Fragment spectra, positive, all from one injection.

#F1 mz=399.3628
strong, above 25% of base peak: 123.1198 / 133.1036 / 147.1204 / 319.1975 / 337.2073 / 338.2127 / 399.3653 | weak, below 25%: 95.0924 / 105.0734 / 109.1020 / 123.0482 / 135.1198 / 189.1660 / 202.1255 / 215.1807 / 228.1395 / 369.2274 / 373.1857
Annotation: Ion formula probably C28H47O+. This scan alone may not settle the call. It comes off at 460 s.

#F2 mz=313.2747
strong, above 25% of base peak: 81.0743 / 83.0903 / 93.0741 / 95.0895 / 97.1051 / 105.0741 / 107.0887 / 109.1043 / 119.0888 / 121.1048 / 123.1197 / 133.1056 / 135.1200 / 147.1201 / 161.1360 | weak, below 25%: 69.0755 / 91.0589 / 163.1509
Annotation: Ion formula probably C19H37O3+. Much of the strong signal is not assigned to this ion. It comes off at 461 s.

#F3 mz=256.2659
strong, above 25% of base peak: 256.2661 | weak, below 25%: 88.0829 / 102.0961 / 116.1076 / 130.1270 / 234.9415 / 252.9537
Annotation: Ion formula probably C16H34NO+. This scan alone may not settle the call. It comes off at 472 s.

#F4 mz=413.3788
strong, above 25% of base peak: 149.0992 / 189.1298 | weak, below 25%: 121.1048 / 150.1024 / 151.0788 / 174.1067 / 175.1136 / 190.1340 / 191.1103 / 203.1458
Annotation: Ion formula probably C29H49O+. This scan alone may not settle the call. Much of the strong signal is not assigned to this ion. It comes off at 481 s.

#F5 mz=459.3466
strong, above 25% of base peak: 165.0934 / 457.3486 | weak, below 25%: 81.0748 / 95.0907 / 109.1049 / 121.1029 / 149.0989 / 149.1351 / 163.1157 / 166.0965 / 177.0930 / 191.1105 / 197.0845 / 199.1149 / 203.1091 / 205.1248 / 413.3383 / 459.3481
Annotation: C29H47O4+; most likely C29H46O4 as [M+H]+. No structure assigned. This scan alone may not settle the call. (p = 0.80). It comes off at 486 s.
Annotated peaks: 121.1029 C9H13+; 165.0934 C10H13O2+; 177.0930 C11H13O2+; 199.1149 C14H15O+; 203.1091 C13H15O2+; 205.1248 C13H17O2+; 459.3481 precursor

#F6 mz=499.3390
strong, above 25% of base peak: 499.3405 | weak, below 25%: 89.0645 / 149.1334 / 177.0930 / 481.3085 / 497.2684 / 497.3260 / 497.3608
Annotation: C29H48NaO5+; most likely C29H48O5 as [M+Na]+. No structure assigned. It comes off at 487 s.

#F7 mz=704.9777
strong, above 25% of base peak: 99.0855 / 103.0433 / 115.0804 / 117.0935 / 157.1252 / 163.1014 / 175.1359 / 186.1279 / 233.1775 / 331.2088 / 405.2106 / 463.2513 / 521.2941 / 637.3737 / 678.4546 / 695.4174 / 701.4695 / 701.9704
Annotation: No confident formula. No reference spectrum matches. It comes off at 490 s.

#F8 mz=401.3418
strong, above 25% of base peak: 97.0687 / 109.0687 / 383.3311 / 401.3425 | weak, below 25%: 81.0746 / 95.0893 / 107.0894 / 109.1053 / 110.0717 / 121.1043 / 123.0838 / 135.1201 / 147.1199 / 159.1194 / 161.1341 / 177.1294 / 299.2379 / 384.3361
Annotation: C27H45O2+; most likely C27H44O2 as [M+H]+. No structure assigned. Much of the strong signal is not assigned to this ion. It comes off at 490 s.

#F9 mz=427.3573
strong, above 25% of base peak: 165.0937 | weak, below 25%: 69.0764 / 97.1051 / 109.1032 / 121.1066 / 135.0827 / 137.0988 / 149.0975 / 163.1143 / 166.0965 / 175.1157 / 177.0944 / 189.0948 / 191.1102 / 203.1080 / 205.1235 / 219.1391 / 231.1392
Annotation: Ion formula probably C29H47O2+. This scan alone may not settle the call. (p = 0.88). It comes off at 498 s.
Annotated peaks: 135.0827 C9H11O+; 149.0975 C10H13O+; 163.1143 C11H15O+; 165.0937 C10H13O2+; 203.1080 C13H15O2+; 205.1235 C13H17O2+; 231.1392 C15H19O2+

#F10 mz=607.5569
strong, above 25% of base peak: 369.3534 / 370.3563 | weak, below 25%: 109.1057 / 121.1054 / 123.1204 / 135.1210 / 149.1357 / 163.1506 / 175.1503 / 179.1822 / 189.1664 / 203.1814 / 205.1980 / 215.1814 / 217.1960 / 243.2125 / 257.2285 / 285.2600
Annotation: Formula candidates: C41H71N2O+ (67% of fragment height). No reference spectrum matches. It comes off at 505 s.

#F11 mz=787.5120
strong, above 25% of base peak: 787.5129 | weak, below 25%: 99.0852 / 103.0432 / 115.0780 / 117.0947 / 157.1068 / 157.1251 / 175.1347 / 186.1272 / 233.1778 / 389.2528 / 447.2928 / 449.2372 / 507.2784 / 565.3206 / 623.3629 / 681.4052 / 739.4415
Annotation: No confident formula. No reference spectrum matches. It comes off at 510 s.

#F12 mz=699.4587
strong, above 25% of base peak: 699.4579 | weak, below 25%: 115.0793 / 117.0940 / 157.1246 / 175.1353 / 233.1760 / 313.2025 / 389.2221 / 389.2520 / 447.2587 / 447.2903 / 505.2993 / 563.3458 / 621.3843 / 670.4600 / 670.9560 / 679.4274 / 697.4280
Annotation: No confident formula. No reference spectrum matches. It comes off at 517 s.

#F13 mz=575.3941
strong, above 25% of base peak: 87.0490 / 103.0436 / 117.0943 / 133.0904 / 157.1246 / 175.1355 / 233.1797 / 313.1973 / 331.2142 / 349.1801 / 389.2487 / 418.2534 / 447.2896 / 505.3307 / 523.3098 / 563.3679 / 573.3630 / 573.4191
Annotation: No confident formula. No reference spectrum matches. It comes off at 522 s.

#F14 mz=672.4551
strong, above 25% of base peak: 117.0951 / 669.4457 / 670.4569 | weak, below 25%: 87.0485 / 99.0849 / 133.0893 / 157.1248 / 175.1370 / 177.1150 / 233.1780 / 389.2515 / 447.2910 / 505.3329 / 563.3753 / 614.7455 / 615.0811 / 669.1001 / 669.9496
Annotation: Ion formula probably C32H66NO13+. The call may need more than this one scan. Much of the strong signal is not assigned to this ion. It comes off at 533 s.

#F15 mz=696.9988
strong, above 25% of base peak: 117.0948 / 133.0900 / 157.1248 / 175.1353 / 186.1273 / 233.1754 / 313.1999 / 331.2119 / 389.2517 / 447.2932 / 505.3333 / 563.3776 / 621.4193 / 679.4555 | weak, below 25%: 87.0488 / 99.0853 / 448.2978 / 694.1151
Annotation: No confident formula. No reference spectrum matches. It comes off at 537 s.

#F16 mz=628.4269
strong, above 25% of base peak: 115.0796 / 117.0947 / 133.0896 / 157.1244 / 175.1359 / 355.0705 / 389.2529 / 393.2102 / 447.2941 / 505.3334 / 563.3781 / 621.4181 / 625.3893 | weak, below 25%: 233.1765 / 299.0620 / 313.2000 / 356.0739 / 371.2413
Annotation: Reads as siloxane background ion. This scan alone may not settle the call. (p = 0.93). It comes off at 538 s.

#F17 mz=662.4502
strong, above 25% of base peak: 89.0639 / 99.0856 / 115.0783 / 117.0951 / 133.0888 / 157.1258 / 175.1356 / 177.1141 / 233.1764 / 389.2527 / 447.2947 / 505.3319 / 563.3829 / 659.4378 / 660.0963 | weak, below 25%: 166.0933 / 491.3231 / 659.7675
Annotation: Ion formula probably C34H64NO11+. The call may need more than this one scan. It comes off at 546 s.

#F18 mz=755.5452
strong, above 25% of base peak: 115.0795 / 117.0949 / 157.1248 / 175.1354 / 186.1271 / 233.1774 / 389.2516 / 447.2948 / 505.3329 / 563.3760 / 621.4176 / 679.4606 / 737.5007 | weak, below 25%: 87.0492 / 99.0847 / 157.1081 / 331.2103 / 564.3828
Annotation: No confident formula. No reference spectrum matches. It comes off at 560 s.

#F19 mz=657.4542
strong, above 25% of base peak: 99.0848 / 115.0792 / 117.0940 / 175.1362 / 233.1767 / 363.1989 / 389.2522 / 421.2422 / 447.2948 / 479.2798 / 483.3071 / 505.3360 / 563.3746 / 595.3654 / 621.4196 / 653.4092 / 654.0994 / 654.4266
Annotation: Ion formula probably C34H66NaO10+. The call may need more than this one scan. It comes off at 575 s.

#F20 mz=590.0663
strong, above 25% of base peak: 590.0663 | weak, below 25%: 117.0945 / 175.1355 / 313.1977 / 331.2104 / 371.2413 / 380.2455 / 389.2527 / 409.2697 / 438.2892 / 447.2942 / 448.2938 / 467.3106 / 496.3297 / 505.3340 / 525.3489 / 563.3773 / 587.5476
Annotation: Reads as inorganic or metal-containing ion. This scan alone may not settle the call. (p = 0.78). It comes off at 605 s.

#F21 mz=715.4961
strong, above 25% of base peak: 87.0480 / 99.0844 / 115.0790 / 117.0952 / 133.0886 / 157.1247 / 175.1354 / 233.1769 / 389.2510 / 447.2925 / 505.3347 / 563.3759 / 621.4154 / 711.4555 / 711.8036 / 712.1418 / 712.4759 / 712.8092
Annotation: No confident formula. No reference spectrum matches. It comes off at 606 s.

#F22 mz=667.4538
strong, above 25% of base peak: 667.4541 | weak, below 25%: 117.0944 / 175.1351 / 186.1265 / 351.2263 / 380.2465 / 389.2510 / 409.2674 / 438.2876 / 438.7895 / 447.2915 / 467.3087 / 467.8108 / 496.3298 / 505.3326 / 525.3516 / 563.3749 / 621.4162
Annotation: Mass differences fit C2H6O to 621.4162. No confident formula. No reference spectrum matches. It comes off at 649 s.

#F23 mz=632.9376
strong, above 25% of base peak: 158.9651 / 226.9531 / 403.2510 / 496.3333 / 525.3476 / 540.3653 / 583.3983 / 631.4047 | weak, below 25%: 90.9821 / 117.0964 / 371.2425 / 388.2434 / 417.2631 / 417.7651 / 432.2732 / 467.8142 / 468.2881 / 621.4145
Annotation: Reads as inorganic or metal-containing ion. This scan alone may not settle the call. (p = 0.74). It comes off at 711 s.

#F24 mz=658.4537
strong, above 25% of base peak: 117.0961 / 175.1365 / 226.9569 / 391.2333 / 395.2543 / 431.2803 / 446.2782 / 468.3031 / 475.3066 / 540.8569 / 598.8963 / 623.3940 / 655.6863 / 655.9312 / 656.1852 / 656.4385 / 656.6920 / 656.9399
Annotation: Ion formula probably C35H64NO10+. Much of the strong signal is not assigned to this ion. It comes off at 722 s.

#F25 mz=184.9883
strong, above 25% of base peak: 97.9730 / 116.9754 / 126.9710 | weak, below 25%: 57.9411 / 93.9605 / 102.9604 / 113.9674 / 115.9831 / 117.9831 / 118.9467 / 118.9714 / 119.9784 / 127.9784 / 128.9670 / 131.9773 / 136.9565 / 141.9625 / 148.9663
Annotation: Reads as inorganic or metal-containing ion. (p = 0.80). It comes off at 744 s.

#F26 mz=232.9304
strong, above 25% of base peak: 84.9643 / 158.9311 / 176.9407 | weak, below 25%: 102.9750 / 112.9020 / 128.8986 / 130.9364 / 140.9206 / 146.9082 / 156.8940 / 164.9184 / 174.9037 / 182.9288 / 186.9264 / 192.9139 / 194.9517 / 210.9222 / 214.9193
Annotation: Reads as inorganic or metal-containing ion. (p = 0.80). It comes off at 747 s.

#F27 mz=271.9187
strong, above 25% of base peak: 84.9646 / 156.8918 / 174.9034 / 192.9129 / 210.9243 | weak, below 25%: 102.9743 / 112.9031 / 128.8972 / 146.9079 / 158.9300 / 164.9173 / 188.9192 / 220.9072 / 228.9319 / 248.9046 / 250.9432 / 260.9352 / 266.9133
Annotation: Reads as inorganic or metal-containing ion. (p = 0.80). It comes off at 750 s.

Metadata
Species: Mus musculus
Mass spectrometer: impact
Study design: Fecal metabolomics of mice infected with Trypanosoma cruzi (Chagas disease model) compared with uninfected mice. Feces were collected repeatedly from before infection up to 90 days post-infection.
Sample metadata: health: healthy; treatment: uninfected control; extract: 50% methanol; infection phase: post; latitude and longitude as deposited: 32.84 N, 117.26 W; time: day 7 post-infection; method: LC-MS C18 positive ESI, maXis Impact; material: feces
Accession: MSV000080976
